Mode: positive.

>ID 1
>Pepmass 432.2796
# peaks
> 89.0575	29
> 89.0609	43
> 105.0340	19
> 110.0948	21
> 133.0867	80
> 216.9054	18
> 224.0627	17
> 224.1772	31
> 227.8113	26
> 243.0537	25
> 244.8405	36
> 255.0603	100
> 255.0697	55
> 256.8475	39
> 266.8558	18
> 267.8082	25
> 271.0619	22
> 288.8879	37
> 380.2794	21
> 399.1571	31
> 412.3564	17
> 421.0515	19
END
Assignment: Ion formula C18H42NO10+; adduct and structure open. This ion alone may not settle the call. Some main peaks are unassigned, so the spectrum may be mixed. RT 149 s. Collision energy 15.

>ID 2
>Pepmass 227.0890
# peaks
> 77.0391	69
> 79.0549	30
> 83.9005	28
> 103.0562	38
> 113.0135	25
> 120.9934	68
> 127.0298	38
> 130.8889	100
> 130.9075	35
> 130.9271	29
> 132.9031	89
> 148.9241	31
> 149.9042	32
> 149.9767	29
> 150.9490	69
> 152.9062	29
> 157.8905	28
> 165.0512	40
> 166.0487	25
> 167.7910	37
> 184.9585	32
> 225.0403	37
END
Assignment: Unknown. RT 154 s. Collision energy 15.

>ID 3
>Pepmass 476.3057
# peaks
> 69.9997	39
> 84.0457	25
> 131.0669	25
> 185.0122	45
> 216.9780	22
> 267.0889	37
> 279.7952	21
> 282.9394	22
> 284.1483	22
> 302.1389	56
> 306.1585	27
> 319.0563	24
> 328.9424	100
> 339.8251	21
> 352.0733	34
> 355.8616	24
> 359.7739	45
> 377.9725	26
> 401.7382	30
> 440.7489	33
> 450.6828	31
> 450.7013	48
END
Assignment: Best ion formula, uncertain: C20H46NO11+. A better scan would help confirm this. Some main peaks are unassigned, so the spectrum may be mixed. RT 158 s. Collision energy 15.

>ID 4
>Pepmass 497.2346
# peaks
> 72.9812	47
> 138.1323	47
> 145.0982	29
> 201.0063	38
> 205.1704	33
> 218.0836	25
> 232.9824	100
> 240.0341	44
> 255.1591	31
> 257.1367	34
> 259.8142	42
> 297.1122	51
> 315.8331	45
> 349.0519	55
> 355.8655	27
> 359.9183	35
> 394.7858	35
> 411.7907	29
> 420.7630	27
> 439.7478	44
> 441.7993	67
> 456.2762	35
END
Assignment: Best ion formula, uncertain: C20H42KO11+. This ion alone may not settle the call. Some main peaks are unassigned, so the spectrum may be mixed. RT 159 s. Collision energy 15.

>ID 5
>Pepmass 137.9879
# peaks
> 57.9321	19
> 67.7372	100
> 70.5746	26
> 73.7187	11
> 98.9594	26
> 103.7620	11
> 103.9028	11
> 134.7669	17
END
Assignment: Reads as inorganic or metal-containing ion. A better scan would help confirm this. RT 161 s. Collision energy 15.

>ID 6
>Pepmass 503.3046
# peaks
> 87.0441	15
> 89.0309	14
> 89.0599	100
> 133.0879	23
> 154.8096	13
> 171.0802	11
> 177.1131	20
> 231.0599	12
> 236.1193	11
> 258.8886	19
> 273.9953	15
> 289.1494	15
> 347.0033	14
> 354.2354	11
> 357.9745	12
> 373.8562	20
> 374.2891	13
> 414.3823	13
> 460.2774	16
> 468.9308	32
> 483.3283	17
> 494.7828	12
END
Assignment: [M+H]+ of C22H46O12, probably undecaethylene glycol, OCCOCCOCCOCCOCCOCCOCCOCCOCCOCCOCCO. Some main peaks are unassigned, so the spectrum may be mixed. RT 165 s. Collision energy 15.

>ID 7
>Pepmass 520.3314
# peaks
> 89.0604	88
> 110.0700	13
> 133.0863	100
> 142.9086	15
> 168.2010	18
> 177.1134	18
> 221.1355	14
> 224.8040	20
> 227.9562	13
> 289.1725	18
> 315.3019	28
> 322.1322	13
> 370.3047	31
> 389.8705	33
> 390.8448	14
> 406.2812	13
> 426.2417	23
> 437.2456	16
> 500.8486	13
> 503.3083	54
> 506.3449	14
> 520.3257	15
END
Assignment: [M+NH4]+ of C22H46O12, probably undecaethylene glycol, OCCOCCOCCOCCOCCOCCOCCOCCOCCOCCOCCO. RT 166 s. Collision energy 15.

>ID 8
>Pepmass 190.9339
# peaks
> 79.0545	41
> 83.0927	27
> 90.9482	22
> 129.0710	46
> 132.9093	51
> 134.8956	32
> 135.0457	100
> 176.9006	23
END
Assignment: Reads as inorganic or metal-containing ion. A better scan would help confirm this. RT 169 s. Collision energy 15.

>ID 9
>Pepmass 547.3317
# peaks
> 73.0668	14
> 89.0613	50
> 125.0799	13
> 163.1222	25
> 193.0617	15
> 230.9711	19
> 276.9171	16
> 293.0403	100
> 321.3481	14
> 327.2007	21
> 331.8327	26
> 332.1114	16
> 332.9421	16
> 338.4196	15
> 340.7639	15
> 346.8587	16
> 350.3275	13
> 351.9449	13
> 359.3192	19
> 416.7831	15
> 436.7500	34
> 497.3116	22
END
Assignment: Ion formula C24H51O13+; adduct and structure open. A better scan would help confirm this. Some main peaks are unassigned, so the spectrum may be mixed. RT 178 s. Collision energy 15.

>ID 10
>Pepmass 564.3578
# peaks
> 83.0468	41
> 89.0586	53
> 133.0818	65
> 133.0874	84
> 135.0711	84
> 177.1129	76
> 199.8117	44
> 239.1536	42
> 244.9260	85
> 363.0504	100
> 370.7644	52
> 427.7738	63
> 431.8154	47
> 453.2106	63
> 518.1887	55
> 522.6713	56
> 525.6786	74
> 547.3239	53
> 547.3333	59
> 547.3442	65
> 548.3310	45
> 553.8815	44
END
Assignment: Best ion formula, uncertain: C24H54NO13+. Some main peaks are unassigned, so the spectrum may be mixed. RT 178 s. Collision energy 15.

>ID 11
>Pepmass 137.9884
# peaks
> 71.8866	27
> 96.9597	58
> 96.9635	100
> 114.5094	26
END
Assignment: Reads as inorganic or metal-containing ion. A better scan would help confirm this. RT 198 s. Collision energy 15.

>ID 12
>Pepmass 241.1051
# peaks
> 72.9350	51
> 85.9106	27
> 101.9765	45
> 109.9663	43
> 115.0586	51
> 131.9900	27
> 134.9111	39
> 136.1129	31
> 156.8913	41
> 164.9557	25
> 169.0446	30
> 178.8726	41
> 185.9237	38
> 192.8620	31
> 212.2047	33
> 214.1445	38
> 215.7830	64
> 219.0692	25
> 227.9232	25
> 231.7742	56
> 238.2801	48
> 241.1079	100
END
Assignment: No confident match or formula. RT 205 s. Collision energy 15.

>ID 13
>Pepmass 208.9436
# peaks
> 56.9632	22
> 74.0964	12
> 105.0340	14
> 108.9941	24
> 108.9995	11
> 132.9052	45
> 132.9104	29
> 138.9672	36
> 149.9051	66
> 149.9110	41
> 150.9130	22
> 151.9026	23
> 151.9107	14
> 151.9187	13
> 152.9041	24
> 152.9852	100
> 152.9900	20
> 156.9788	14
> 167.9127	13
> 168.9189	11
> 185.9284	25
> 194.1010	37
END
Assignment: Reads as inorganic or metal-containing ion. A better scan would help confirm this. RT 207 s. Collision energy 15.

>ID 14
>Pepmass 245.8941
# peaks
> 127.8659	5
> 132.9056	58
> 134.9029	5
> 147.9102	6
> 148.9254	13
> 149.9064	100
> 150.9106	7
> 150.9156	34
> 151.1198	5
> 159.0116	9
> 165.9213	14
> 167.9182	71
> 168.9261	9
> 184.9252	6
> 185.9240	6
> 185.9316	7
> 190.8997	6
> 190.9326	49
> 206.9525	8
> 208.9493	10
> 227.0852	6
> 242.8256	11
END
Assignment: Reads as inorganic or metal-containing ion. RT 231 s. Collision energy 15.

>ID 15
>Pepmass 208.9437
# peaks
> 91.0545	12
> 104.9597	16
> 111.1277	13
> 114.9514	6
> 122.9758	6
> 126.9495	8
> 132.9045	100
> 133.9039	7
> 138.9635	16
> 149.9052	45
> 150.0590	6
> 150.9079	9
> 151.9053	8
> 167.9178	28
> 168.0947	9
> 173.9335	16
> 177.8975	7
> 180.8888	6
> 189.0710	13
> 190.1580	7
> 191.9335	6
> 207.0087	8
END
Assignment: Reads as inorganic or metal-containing ion. A better scan would help confirm this. RT 234 s. Collision energy 15.

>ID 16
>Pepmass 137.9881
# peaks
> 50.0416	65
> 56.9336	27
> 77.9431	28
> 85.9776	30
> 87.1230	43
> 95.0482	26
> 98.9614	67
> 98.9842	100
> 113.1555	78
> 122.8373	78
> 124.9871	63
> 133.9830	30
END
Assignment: Reads as inorganic or metal-containing ion. A better scan would help confirm this. RT 236 s. Collision energy 15.

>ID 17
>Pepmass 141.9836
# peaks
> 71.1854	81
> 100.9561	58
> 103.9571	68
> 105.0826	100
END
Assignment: Reads as inorganic or metal-containing ion. A better scan would help confirm this. The spectrum may be mixed. RT 243 s. Collision energy 15.

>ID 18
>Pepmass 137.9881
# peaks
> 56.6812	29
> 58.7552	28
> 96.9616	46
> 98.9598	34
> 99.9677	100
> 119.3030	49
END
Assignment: Reads as inorganic or metal-containing ion. A better scan would help confirm this. RT 253 s. Collision energy 15.

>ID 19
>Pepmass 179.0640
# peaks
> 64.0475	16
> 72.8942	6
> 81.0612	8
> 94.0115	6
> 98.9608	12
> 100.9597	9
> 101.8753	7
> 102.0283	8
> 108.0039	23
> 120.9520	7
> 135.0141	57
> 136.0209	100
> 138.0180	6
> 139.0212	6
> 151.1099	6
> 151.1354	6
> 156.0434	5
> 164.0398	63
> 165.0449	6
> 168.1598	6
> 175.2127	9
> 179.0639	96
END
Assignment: [M+H]+ of C9H10N2S; best candidate, uncertain: N,N-dimethyl-1,3-benzothiazol-2-amine, CN(C)c1nc2ccccc2s1. A better scan would help confirm this. RT 257 s. Collision energy 15.
Peak assignments: 108.0039 C6H4S+• | 135.0141 C7H5NS+• | 136.0209 C7H6NS+ loss of C2H5N | 164.0398 C8H8N2S+• | 179.0639 precursor
Possible structures for C9H10N2S [M+H]+ (probability): N,N-dimethyl-1,3-benzothiazol-2-amine, CN(C)c1nc2ccccc2s1: 0.62 | something else: 0.38

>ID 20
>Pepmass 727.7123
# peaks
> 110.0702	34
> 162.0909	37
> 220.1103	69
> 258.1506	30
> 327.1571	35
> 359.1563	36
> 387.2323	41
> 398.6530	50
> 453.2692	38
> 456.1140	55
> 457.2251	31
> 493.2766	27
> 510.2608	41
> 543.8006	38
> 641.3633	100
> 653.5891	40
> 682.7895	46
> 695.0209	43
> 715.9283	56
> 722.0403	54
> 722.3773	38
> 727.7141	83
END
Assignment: Not annotated. The spectrum may be mixed. RT 259 s. Collision energy 15.

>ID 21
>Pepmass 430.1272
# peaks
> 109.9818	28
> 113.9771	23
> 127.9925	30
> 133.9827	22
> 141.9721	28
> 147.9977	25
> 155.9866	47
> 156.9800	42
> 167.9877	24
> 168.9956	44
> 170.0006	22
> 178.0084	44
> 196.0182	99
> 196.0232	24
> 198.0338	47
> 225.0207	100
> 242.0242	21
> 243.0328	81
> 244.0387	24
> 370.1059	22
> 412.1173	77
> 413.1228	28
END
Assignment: Probably not a sample metabolite as such: iron adduct ion, FeC18H30O8+. RT 264 s. Collision energy 15.

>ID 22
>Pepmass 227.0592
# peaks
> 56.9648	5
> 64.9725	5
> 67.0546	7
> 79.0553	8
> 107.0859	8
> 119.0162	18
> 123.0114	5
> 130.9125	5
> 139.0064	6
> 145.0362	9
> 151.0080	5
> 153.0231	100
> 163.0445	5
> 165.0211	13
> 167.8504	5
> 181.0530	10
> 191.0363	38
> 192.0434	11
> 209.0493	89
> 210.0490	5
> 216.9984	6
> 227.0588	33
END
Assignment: Likely formula C8H10N4O2S ([M+H]+, ion C8H11N4O2S+). RT 267 s. Collision energy 15.
Peak assignments: 67.0546 C5H7+ | 79.0553 C6H7+ | 119.0162 C4H7O2S+ | 139.0064 C4H3N4S+ loss of C4H8O2 | 151.0080 C5H3N4S+ loss of C3H8O2 | 153.0231 C5H5N4S+ loss of C3H6O2 | 209.0493 C8H9N4OS+ loss of H2O | 227.0588 precursor
Possible structures for C8H10N4O2S [M+H]+ (probability): OCC(O)CSc1ncnc2[nH]cnc12: 0.44 | 9-(1,3-dihydroxypropan-2-yl)-3H-purine-6-thione, OCC(CO)n1cnc2c(=S)nc[nH]c21: 0.04 | something else: 0.52

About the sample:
MS platform: Waters SYNAPT G2-S
